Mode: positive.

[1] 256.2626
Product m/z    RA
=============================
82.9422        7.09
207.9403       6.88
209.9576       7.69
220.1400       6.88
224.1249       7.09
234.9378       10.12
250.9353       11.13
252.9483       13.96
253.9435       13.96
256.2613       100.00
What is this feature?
Tentative composition C16H34NO+. A better scan would help confirm this. Observed at 9.2 min.

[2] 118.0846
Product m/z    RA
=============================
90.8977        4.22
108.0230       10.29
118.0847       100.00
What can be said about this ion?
Tentative composition C5H12NO2+. A better scan would help confirm this. Observed at 9.1 min.

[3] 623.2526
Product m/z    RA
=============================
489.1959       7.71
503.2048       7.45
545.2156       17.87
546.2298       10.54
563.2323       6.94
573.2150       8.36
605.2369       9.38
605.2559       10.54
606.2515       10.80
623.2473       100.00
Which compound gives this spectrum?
Losses from the precursor: H2O to 605.2369, C2H4O2 to 563.2323. No formula scored well. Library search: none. Observed at 8.6 min.

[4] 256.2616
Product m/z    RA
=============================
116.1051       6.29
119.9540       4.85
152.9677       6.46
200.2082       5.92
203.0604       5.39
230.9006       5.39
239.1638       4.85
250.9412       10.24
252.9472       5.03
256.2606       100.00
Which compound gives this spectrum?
Tentative composition C16H34NO+. A better scan would help confirm this. Observed at 9.1 min.

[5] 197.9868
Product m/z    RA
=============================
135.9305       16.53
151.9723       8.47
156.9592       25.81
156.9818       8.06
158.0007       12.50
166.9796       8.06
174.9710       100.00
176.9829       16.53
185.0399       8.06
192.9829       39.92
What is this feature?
Likely inorganic or metal-containing ion. Observed at 8.6 min.

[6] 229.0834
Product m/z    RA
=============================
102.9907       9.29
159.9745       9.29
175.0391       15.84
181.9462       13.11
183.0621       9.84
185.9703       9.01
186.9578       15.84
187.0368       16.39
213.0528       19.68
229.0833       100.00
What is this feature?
Composition C14H13O3+; not identified further. A better scan would help confirm this. Observed at 8.4 min.

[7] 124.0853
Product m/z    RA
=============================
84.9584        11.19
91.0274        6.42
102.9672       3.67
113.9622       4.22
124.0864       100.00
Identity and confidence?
Tentative composition C6H10N3+. A better scan would help confirm this. Observed at 9.0 min.

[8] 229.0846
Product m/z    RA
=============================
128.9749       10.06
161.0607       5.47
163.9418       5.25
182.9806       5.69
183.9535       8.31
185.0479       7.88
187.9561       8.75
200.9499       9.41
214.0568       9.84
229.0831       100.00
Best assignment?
Tentative composition C14H13O3+. A better scan would help confirm this. Observed at 8.4 min.

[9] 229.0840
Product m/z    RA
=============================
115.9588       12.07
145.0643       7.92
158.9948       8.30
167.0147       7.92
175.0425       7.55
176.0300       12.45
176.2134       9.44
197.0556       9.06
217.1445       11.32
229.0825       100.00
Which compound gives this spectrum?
Composition C14H13O3+; not identified further. A better scan would help confirm this. Observed at 8.9 min.

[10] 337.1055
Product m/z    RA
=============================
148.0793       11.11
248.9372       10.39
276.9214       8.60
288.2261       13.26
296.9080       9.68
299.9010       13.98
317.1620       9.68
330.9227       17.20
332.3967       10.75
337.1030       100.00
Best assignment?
Tentative composition C18H18NaO5+. A better scan would help confirm this. Observed at 8.6 min.

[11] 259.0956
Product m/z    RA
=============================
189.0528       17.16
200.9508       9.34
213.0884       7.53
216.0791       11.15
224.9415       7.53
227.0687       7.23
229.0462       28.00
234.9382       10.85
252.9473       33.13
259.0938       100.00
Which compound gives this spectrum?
Ion C15H15O4+, likely [M+H]+ of C15H14O4; structure open. Observed at 8.5 min.

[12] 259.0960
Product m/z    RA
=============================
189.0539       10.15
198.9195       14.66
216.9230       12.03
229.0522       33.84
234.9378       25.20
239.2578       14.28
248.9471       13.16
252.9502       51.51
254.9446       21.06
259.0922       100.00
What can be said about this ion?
Composition C15H15O4+; not identified further. A better scan would help confirm this. Much of the strong signal is not assigned to this ion. Observed at 8.5 min.

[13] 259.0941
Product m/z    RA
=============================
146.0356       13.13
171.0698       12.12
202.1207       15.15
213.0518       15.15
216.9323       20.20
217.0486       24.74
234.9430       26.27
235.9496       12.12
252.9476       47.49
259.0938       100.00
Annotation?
Composition C15H15O4+; not identified further. A better scan would help confirm this. Much of the strong signal is not assigned to this ion. Observed at 9.1 min.

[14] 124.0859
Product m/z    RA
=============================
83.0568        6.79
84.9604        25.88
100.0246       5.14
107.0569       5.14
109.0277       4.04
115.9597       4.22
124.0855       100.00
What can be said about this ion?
Ion C6H10N3+, likely [M+H]+ of C6H9N3; structure open. Observed at 9.0 min.

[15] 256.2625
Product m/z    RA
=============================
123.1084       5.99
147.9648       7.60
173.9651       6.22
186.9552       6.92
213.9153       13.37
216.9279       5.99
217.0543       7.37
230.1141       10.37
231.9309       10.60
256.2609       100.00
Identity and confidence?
Tentative composition C16H34NO+. A better scan would help confirm this. Observed at 9.1 min.

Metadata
Organism or sample type: Citrus sinensis
Instrument: maXis 4G
Preparation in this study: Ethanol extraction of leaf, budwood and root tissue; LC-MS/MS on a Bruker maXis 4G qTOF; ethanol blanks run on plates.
Genotype: rootstock Sour Orange
Setting: orchard grove
Health: Survivor
Disease rating: 2.5
Material: Leaf
Strain: Parson Brown scion
Extract: ethanol
Data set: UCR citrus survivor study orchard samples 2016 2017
